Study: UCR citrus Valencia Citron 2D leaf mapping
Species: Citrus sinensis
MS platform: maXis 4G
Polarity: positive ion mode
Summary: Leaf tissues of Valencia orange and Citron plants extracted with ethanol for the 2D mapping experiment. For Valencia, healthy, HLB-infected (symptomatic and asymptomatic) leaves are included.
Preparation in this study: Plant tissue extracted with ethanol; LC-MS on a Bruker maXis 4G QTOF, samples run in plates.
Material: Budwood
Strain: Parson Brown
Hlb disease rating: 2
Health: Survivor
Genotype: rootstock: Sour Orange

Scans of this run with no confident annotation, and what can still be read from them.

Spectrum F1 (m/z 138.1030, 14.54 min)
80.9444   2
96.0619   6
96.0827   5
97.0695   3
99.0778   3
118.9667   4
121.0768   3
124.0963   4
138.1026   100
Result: The ion is C7H12N3+. This scan alone may not settle the call.

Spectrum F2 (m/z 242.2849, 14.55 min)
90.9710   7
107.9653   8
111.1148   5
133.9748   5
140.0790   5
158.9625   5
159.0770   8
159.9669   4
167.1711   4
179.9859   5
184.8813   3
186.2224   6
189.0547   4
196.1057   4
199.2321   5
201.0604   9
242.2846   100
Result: Tentative composition C16H36N+. This scan alone may not settle the call.

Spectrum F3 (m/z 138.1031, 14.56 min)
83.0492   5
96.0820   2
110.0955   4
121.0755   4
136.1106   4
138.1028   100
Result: C7H12N3+; most likely C7H11N3 as [M+H]+. No structure assigned.

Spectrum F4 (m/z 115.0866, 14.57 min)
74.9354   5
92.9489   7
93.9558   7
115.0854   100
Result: C5H11N2O+; most likely C5H10N2O as [M+H]+. No structure assigned.

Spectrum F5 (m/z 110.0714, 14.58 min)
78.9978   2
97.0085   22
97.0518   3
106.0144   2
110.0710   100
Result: C5H8N3+; most likely C5H7N3 as [M+H]+. No structure assigned.

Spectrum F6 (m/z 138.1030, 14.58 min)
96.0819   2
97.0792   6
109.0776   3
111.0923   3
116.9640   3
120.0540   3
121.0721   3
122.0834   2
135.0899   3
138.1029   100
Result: Tentative composition C7H12N3+.

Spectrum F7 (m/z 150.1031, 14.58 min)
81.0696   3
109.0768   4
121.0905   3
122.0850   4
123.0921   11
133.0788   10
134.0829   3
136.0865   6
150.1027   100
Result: Tentative composition C8H12N3+.
Peak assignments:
  m/z 150.1027 C8H12N3+ (precursor)
  m/z 136.0865 C7H10N3+
  m/z 123.0921 C7H11N2+
  m/z 109.0768 C6H9N2+
  m/z 81.0696 C6H9+

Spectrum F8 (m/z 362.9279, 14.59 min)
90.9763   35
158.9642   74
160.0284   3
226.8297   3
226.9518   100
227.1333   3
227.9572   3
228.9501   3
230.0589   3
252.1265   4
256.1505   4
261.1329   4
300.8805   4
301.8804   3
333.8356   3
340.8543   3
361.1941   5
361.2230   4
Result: Reads as inorganic or metal-containing ion.
